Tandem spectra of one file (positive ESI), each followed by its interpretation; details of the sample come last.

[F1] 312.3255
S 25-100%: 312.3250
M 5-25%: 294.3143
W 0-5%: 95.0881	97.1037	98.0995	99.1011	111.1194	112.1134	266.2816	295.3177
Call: The ion is C20H42NO+. A better scan would help confirm this. tR 9.0 min.

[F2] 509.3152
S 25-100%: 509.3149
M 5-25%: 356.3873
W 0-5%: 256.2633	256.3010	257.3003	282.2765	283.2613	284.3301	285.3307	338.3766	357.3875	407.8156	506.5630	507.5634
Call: The ion is C30H47NaO3P+. This ion alone may not settle the call. tR 8.6 min.

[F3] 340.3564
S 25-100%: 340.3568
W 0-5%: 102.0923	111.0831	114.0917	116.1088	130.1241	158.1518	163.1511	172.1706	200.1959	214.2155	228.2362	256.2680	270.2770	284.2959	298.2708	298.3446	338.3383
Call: The ion is C22H46NO+. A better scan would help confirm this. tR 8.9 min.

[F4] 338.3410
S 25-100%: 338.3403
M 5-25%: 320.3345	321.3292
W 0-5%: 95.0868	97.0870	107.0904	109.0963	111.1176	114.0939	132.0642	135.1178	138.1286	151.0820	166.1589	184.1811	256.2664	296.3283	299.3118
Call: The ion is C22H44NO+. tR 9.1 min.

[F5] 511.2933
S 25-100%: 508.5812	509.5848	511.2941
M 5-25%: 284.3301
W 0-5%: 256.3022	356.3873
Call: The ion is C29H45NaO4P+. This ion alone may not settle the call. Much of the strong signal is not assigned to this ion. tR 8.5 min.

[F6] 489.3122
S 25-100%: 265.0663	321.1250 [C17H22O4P+]	377.1880 [C21H30O4P+]	487.4111
M 5-25%: 109.1024 [C8H13+]	189.0318 [C7H10O4P+]	191.1617	196.1283	269.0218	279.1414	322.1275	377.3478	378.1823	379.2107	433.2505 [C25H38O4P+]	487.3621	487.5056	489.3060
Call: Ion formula probably C29H46O4P+. A better scan would help confirm this. (p = 0.79). tR 8.6 min.

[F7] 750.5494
S 25-100%: 750.5476 [C41H77NNaO9+ (precursor)]
W 0-5%: 320.2550 [C18H35NNaO2+]	496.3233 [C25H47NNaO7+]	570.4876 [C35H65NNaO3+]	588.4995 [C35H67NNaO4+]
Call: Likely formula C41H77NO9 ([M+Na]+, ion C41H77NNaO9+). (p = 0.86). tR 8.8 min.

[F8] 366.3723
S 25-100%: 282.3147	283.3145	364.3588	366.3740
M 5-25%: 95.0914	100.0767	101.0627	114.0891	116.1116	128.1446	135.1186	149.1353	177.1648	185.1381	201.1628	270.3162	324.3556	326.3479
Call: Ion formula probably C24H48NO+. tR 9.0 min.

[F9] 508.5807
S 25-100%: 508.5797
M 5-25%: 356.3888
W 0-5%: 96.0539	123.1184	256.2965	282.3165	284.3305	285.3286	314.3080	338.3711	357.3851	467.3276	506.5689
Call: Ion formula probably C35H74N+. A better scan would help confirm this. tR 9.1 min.

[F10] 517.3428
S 25-100%: 251.0483	307.1095 [C16H20O4P+]	363.1702
M 5-25%: 121.0293	149.0601	204.1018	252.0497	253.0503	308.1120	364.1788 [C20H29O4P+•]	419.2343 [C24H36O4P+]	456.3887	515.4451
W 0-5%: 147.1186	309.1027	336.3576	457.3806	498.4198
Call: Likely formula C31H49O4P ([M+H]+, ion C31H50O4P+). Class: Organic phosphoric acids and derivatives. (p = 0.91). tR 8.9 min.
Possible structures for C31H49O4P [M+H]+ (probability): CC(C)OP(=O)(Oc1ccc(C(C)(C)C)cc1C(C)(C)C)Oc1ccc(C(C)(C)C)cc1C(C)(C)C (in silico), p=14%; CCCOP(=O)(Oc1ccc(C(C)(C)C)cc1C(C)(C)C)Oc1ccc(C(C)(C)C)cc1C(C)(C)C (in silico), p=6%; something else, p=80%

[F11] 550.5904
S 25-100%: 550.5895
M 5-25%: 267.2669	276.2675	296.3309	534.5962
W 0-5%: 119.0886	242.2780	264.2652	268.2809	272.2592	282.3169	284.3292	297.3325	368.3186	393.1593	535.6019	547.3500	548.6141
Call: No confident match or formula. tR 8.8 min.

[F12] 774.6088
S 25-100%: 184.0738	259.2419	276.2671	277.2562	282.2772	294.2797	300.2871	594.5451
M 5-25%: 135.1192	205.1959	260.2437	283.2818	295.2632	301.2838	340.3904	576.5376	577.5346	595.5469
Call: Mass differences fit C6H12O6 to 594.5451. tR 8.6 min.

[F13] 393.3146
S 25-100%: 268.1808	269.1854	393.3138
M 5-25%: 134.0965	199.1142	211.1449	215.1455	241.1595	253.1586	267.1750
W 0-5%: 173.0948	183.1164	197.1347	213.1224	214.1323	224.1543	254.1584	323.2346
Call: Ion formula probably C28H41O+. A better scan would help confirm this. tR 9.0 min.

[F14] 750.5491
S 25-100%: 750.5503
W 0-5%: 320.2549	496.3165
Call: Ion formula probably C41H77NNaO9+. A better scan would help confirm this. tR 8.8 min.

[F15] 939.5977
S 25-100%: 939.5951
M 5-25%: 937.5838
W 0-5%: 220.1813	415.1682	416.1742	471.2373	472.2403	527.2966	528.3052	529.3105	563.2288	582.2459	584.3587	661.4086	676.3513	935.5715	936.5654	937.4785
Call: Ion formula probably C56H84NaO10+. This ion alone may not settle the call. tR 8.7 min.

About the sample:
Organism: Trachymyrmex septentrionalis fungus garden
Acquired on: maXis
Extract: dichloromethane:methanol 2:1
Material: fungus garden
Method: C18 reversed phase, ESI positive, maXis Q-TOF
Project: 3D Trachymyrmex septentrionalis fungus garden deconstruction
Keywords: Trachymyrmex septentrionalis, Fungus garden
